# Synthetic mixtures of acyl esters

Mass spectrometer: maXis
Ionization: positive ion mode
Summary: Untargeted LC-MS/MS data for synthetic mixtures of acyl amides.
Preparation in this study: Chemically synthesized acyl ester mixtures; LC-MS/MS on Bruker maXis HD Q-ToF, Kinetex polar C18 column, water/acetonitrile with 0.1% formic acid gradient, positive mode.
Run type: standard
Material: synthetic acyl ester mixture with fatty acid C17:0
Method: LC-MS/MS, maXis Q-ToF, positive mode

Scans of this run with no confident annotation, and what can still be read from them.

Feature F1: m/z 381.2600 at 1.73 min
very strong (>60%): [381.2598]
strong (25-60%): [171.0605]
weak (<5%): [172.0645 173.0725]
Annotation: Ion formula probably C20H38NaO5+.
Fragment ions: 381.2598 C20H38NaO5+ (precursor) | 171.0605 C6H12NaO4+

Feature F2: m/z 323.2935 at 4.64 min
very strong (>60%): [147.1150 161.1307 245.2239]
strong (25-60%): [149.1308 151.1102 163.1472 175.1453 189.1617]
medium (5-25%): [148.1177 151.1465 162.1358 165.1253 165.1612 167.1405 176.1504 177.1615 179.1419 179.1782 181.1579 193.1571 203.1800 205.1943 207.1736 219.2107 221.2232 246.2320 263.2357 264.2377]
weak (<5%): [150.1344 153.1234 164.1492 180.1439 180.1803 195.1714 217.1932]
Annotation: A weak lead: FA 18:2 ester of isopropanol, C21H38O2, [M+H]+.
Fragment ions: 263.2357 C18H31O+ loss of C3H8O | 245.2239 C18H29+ loss of C3H10O2 | 221.2232 C16H29+ loss of C5H10O2 | 219.2107 C16H27+ loss of C5H12O2 | 207.1736 C14H23O+ loss of C7H16O | 205.1943 C15H25+ loss of C6H14O2 | 195.1714 C13H23O+ loss of C8H16O | 193.1571 C13H21O+ loss of C8H18O | 181.1579 C12H21O+ loss of C9H18O | 179.1782 C13H23+ loss of C8H16O2 | 179.1419 C12H19O+ loss of C9H20O | 177.1615 C13H21+ loss of C8H18O2 | 175.1453 C13H19+ loss of C8H20O2 | 167.1405 C11H19O+ loss of C10H20O | 165.1612 C12H21+ loss of C9H18O2 | 165.1253 C11H17O+ loss of C10H22O | 163.1472 C12H19+ loss of C9H20O2 | 161.1307 C12H17+ loss of C9H22O2 | 151.1465 C11H19+ loss of C10H20O2 | 151.1102 C10H15O+ loss of C11H24O | 149.1308 C11H17+ loss of C10H22O2 | 147.1150 C11H15+ loss of C10H24O2

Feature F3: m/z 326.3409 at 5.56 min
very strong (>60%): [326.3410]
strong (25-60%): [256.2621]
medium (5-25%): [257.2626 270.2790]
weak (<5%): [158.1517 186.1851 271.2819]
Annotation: Likely amylamine-C16:0, CCCCCCCCCCCCCCCC(=O)NCCCCC or a close isomer (C21H43NO, [M+H]+). Class: Fatty Acyls.
Candidates for C21H43NO [M+H]+, with the chance of each: N-(3-methylbutyl)hexadecanamide, CCCCCCCCCCCCCCCC(=O)NCCC(C)C 0.23 | amylamine-C16:0, CCCCCCCCCCCCCCCC(=O)NCCCCC 0.09 | CCCCCCCCCCCCCCCC(=O)NCC(C)CC (in silico) 0.04 | something else 0.64
Fragment ions: 326.3410 C21H44NO+ (precursor) | 270.2790 C17H36NO+ loss of C4H8 | 256.2621 C16H34NO+ loss of C5H10 | 186.1851 C11H24NO+ loss of C10H20 | 158.1517 C9H20NO+ loss of C12H24

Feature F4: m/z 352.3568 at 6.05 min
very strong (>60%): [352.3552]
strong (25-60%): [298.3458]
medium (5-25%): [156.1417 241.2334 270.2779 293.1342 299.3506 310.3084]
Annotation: Ion formula probably C23H46NO+.
Candidates for C23H45NO [M+H]+, with the chance of each: N-(18-methylnonadecyl)prop-2-enamide, C=CC(=O)NCCCCCCCCCCCCCCCCCC(C)C 0.39 | something else 0.61
Fragment ions: 352.3552 C23H46NO+ (precursor) | 310.3084 C20H40NO+ loss of C3H6 | 298.3458 C20H44N+ loss of C3H2O | 270.2779 C17H36NO+ loss of C6H10

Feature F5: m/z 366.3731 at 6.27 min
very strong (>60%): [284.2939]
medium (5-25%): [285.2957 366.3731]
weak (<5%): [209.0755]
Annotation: Tentatively N-cyclohexyloctadecanamide, CCCCCCCCCCCCCCCCCC(=O)NC1CCCCC1 or a related isomer (C24H47NO, [M+H]+).
Candidates for C24H47NO [M+H]+, with the chance of each: N-cyclohexyloctadecanamide, CCCCCCCCCCCCCCCCCC(=O)NC1CCCCC1 0.66 | something else 0.34
Fragment ions: 366.3731 C24H48NO+ (precursor) | 284.2939 C18H38NO+ loss of C6H10

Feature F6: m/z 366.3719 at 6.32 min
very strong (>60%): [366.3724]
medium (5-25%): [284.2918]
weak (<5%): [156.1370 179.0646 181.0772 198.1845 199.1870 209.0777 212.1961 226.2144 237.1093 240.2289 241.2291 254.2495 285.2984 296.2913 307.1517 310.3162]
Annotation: Ion formula probably C24H48NO+.
Fragment ions: 366.3724 C24H48NO+ (precursor) | 296.2913 C19H38NO+ loss of C5H10 | 284.2918 C18H38NO+ loss of C6H10 | 240.2289 C15H30NO+ loss of C9H18 | 226.2144 C14H28NO+ loss of C10H20 | 198.1845 C12H24NO+ loss of C12H24 | 156.1370 C9H18NO+

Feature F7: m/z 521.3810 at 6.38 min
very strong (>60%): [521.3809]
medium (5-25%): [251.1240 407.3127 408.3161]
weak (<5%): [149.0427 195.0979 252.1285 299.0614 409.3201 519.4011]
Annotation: Ranked ion formulas (unconfirmed): C29H54NaO6+ (76% of fragment height).

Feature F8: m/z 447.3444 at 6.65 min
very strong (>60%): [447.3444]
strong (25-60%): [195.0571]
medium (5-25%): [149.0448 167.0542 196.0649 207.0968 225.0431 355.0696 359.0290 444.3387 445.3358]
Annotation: Reads as siloxane background ion. A better scan would help confirm this.

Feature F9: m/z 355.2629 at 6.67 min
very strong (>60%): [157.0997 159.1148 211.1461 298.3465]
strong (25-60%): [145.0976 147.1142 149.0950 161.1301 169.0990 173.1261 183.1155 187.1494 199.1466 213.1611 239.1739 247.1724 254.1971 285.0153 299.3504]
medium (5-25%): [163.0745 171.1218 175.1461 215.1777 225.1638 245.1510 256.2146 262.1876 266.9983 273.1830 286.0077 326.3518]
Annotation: Ion formula probably C24H35O2+.
Fragment ions: 273.1830 C18H25O2+ loss of C6H10 | 245.1510 C16H21O2+ loss of C8H14 | 225.1638 C17H21+ loss of C7H14O2 | 215.1777 C16H23+ loss of C8H12O2 | 213.1611 C16H21+ loss of C8H14O2 | 211.1461 C16H19+ loss of C8H16O2 | 199.1466 C15H19+ loss of C9H16O2 | 183.1155 C14H15+ loss of C10H20O2 | 175.1461 C13H19+ loss of C11H16O2 | 169.0990 C13H13+ loss of C11H22O2 | 163.0745 C10H11O2+ loss of C14H24 | 161.1301 C12H17+ loss of C12H18O2 | 159.1148 C12H15+ loss of C12H20O2 | 157.0997 C12H13+ loss of C12H22O2 | 149.0950 C10H13O+ | 147.1142 C11H15+

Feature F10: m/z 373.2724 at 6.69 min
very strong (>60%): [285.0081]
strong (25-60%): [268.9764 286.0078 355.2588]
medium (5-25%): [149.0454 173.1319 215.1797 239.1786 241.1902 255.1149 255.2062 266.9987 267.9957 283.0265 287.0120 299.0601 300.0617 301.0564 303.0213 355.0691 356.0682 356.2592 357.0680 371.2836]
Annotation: Ion formula probably C24H37O3+. A better scan would help confirm this. Some main peaks are unassigned, so the spectrum may be mixed.

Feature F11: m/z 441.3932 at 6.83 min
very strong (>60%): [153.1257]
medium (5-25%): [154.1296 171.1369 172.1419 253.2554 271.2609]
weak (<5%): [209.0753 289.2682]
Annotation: Likely formula C27H52O4 ([M+H]+, ion C27H53O4+). Class: Fatty Acyls.
Candidates for C27H52O4 [M+H]+, with the chance of each: 3-heptadecanoyloxydecanoic acid, CCCCCCCCCCCCCCCCC(=O)OC(CCCCCCC)CC(=O)O 0.10 | 7-heptadecanoyloxydecanoic acid, CCCCCCCCCCCCCCCCC(=O)OC(CCC)CCCCCC(=O)O 0.07 | something else 0.83
Fragment ions: 271.2609 C17H35O2+ loss of C10H18O2 | 171.1369 C10H19O2+ | 153.1257 C10H17O+

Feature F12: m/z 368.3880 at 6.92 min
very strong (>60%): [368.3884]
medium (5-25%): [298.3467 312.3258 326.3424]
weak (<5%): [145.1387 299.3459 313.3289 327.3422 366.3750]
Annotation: Likely formula C24H49NO ([M+H]+, ion C24H50NO+).
Fragment ions: 368.3884 C24H50NO+ (precursor) | 312.3258 C20H42NO+ loss of C4H8 | 298.3467 C20H44N+ loss of C4H6O

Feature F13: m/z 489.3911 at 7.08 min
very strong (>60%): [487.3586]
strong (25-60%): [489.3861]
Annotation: The ion is C29H54NaO4+. Another ion of the same compound would help confirm this. Some main peaks are unassigned, so the spectrum may be mixed.

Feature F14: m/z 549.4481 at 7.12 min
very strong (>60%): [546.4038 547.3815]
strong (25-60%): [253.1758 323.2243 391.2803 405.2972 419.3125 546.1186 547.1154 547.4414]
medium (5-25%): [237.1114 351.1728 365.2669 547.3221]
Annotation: Ion formula probably C32H62NaO5+. Another ion of the same compound would help confirm this.

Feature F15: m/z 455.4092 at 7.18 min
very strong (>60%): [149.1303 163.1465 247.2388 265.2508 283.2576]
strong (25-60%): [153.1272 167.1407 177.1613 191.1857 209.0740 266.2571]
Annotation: Likely formula C28H54O4 ([M+H]+, ion C28H55O4+). Class: Fatty Acyls.
Candidates for C28H54O4 [M+H]+, with the chance of each: 2-hexanoyloxydocosanoic acid, CCCCCCCCCCCCCCCCCCCCC(OC(=O)CCCCC)C(=O)O 0.13 | 2-tetradecanoyloxytetradecanoic acid, CCCCCCCCCCCCCC(=O)OC(CCCCCCCCCCCC)C(=O)O 0.03 | something else 0.84
Fragment ions: 265.2508 C18H33O+ loss of C10H22O3 | 247.2388 C18H31+ | 177.1613 C13H21+ | 167.1407 C11H19O+ | 163.1465 C12H19+ | 153.1272 C10H17O+ | 149.1303 C11H17+
